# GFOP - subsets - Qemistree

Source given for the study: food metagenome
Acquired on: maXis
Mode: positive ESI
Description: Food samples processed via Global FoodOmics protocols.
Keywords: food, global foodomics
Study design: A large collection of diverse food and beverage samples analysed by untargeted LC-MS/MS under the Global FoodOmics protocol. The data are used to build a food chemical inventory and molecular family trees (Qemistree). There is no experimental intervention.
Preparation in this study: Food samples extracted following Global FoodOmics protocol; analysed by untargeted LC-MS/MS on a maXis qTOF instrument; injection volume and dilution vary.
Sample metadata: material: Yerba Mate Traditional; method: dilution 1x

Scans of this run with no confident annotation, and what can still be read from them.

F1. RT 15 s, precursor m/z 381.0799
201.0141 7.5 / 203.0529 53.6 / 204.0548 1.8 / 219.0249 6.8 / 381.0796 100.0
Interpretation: Ion C15H18NaO10+, likely [M+Na]+ of C15H18O10; structure open.
Annotated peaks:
m/z 203.0529 C6H12NaO6+
m/z 381.0796 C15H18NaO10+ precursor

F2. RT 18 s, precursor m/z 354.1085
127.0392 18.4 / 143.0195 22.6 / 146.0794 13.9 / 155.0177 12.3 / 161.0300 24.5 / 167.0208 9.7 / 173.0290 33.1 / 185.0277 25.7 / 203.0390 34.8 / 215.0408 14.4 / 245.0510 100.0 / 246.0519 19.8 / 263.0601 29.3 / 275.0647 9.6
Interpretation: Small ions: 127.0392 C6H7O3+. No confident formula. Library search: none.

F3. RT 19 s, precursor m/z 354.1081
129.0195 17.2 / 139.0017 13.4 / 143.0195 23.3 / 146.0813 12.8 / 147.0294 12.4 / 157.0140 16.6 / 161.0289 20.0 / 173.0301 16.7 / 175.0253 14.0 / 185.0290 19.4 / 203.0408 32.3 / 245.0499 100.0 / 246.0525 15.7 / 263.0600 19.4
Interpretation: Small ions: 147.0294 C5H7O5+, 146.0813 C6H12NO3+. No confident formula. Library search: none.

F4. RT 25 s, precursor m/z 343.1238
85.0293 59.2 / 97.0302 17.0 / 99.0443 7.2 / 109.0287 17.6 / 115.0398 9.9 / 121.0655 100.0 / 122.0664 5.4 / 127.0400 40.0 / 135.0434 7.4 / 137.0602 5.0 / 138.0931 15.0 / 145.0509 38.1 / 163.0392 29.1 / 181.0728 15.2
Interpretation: Ion C12H23O11+, likely [M+H]+ of C12H22O11; structure open.
Annotated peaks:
m/z 85.0293 C4H5O2+
m/z 99.0443 C5H7O2+
m/z 109.0287 C6H5O2+
m/z 115.0398 C5H7O3+
m/z 121.0655 C8H9O+
m/z 127.0400 C6H7O3+
m/z 135.0434 C8H7O2+
m/z 137.0602 C8H9O2+
m/z 163.0392 C9H7O3+

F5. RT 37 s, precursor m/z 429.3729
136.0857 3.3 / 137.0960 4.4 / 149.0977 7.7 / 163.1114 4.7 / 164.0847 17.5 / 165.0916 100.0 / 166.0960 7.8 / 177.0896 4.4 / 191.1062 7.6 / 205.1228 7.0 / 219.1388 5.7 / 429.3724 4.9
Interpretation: Ion C29H49O2+, likely [M+H]+ of C29H48O2; structure open. Likely class: Prenol lipids.
Possible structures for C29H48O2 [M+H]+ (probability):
30% C=C(C)CCCC(C)CCCC(C)CCCC1(C)CCc2c(C)c(O)c(C)c(C)c2O1
3% C=C(C)C(CCC(C)CCCC(C)C)CCC1(C)CCc2c(C)c(O)c(C)c(C)c2O1
67% something else
Annotated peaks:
m/z 137.0960 C9H13O+
m/z 163.1114 C11H15O+
m/z 165.0916 C10H13O2+
m/z 191.1062 C12H15O2+
m/z 205.1228 C13H17O2+
m/z 219.1388 C14H19O2+
m/z 429.3724 C29H49O2+ precursor

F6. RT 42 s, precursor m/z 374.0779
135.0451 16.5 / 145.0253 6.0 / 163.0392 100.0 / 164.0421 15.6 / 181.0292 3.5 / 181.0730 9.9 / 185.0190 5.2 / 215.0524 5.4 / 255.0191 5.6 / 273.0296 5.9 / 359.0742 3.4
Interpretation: Ranked ion formulas (unconfirmed): C15H15F3N3O3S+ (score 0.90, explains 82%). If right, neutral C15H14F3N3O3S, [M+H]+. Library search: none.

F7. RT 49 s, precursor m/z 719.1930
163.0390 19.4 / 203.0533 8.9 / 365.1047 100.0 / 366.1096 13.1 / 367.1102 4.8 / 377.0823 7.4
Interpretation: Ranked ion formulas (unconfirmed): C28H41NaO18P+ (score 0.53, explains 100%). If right, neutral C28H41O18P, [M+Na]+. Assuming C28H41NaO18P+: fragment formulas: 365.1047 C12H22NaO11+, 203.0533 C6H12NaO6+, 163.0390 C9H7O3+. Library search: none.

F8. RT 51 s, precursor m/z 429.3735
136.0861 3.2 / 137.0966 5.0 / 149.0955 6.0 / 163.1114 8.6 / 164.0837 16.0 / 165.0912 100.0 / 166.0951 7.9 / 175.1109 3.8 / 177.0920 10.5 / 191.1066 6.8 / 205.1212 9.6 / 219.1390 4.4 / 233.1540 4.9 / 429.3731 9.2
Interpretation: Ion C29H49O2+, likely [M+H]+ of C29H48O2; structure open. Likely class: Prenol lipids.
Possible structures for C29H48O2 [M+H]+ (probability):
30% C=C(C)CCCC(C)CCCC(C)CCCC1(C)CCc2c(C)c(O)c(C)c(C)c2O1
3% C=C(C)C(CCC(C)CCCC(C)C)CCC1(C)CCc2c(C)c(O)c(C)c(C)c2O1
67% something else
Annotated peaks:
m/z 137.0966 C9H13O+
m/z 149.0955 C10H13O+
m/z 163.1114 C11H15O+
m/z 164.0837 C10H12O2+•
m/z 165.0912 C10H13O2+
m/z 177.0920 C11H13O2+
m/z 191.1066 C12H15O2+
m/z 219.1390 C14H19O2+
m/z 233.1540 C15H21O2+
m/z 429.3731 C29H49O2+ precursor

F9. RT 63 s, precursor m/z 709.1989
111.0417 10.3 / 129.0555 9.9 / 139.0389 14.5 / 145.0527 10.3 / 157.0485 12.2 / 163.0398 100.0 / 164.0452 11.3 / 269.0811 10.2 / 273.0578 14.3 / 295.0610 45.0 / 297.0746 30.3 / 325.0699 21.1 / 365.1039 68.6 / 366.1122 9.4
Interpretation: Ion C32H37O18+, likely [M+H]+ of C32H36O18; structure open.

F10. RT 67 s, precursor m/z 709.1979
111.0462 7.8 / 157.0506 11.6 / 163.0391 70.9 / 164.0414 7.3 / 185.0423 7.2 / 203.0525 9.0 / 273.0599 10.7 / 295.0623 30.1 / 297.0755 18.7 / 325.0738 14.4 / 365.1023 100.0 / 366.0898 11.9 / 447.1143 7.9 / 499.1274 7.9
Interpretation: Likely Chlorogenic Acid, O=C(C=Cc1ccc(O)c(O)c1)OC1CC(O)(C(=O)O)CC(O)C1O (C16H18O9, [2M+H]+). Likely class: Cinnamic acids and derivatives. Another ion of the same compound would help confirm this.
Annotated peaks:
m/z 157.0506 C7H9O4+
m/z 163.0391 C9H7O3+ caffeoyl acylium
m/z 273.0599 C11H13O8+
m/z 297.0755 C17H13O5+
m/z 365.1023 C21H17O6+
m/z 366.0898 C24H14O4+•
m/z 447.1143 C18H23O13+

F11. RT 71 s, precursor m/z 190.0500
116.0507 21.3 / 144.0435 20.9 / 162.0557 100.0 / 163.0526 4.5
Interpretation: Best ion formula, uncertain: C10H8NO3+. This spectrum alone may not be enough to confirm it.
Possible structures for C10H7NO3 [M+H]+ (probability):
18% Kynurenic acid, O=C(O)c1cc(=O)c2ccccc2[nH]1
5% 8-hydroxy-2-quinolinecarboxylic acid, O=C(O)c1ccc2cccc(O)c2n1
77% something else
Annotated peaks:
m/z 162.0557 C9H8NO2+ (loss of CO)

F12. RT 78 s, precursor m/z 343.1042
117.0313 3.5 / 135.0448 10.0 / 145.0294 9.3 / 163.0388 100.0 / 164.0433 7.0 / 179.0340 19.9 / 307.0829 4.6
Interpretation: [M+H]+ of C15H18O9; a weak lead is Caffeic acid hexoside, O=C(C=Cc1ccc(O)c(O)c1)OC1OC(CO)C(O)C(O)C1O or something close to it. Likely class: Cinnamic acids and derivatives.
Possible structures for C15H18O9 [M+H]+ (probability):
59% Caffeic acid hexoside, O=C(C=Cc1ccc(O)c(O)c1)OC1OC(CO)C(O)C(O)C1O
4% Caffeic acid 3-glucoside, O=C(O)C=Cc1ccc(O)c(OC2OC(CO)C(O)C(O)C2O)c1
37% something else
Annotated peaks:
m/z 135.0448 C8H7O2+
m/z 145.0294 C9H5O2+
m/z 163.0388 C9H7O3+
m/z 179.0340 C9H7O4+

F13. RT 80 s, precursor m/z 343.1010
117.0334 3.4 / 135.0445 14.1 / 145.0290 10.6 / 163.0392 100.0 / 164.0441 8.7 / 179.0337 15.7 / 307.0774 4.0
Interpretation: [M+H]+ of C15H18O9; a weak lead is Caffeic acid hexoside, O=C(C=Cc1ccc(O)c(O)c1)OC1OC(CO)C(O)C(O)C1O or something close to it. Likely class: Cinnamic acids and derivatives.
Possible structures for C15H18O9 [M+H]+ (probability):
59% Caffeic acid hexoside, O=C(C=Cc1ccc(O)c(O)c1)OC1OC(CO)C(O)C(O)C1O
4% Caffeic acid 3-glucoside, O=C(O)C=Cc1ccc(O)c(OC2OC(CO)C(O)C(O)C2O)c1
37% something else
Annotated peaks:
m/z 135.0445 C8H7O2+
m/z 145.0290 C9H5O2+
m/z 163.0392 C9H7O3+
m/z 179.0337 C9H7O4+

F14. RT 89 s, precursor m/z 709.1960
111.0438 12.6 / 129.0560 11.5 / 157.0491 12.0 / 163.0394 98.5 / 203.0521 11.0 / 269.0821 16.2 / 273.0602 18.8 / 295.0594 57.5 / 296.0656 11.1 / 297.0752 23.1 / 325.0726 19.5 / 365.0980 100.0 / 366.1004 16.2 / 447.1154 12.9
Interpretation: Ion C32H37O18+, likely [M+H]+ of C32H36O18; structure open.

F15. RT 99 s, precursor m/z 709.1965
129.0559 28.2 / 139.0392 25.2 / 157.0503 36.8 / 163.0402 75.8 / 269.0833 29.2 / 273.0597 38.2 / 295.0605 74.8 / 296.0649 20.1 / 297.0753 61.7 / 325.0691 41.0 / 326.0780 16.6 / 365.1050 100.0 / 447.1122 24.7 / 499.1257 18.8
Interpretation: Ion C32H37O18+, likely [M+H]+ of C32H36O18; structure open.
Annotated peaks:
m/z 139.0392 C7H7O3+
m/z 157.0503 C7H9O4+
m/z 163.0402 C9H7O3+
m/z 295.0605 C17H11O5+
m/z 297.0753 C17H13O5+
m/z 326.0780 C18H14O6+•
m/z 499.1257 C25H23O11+
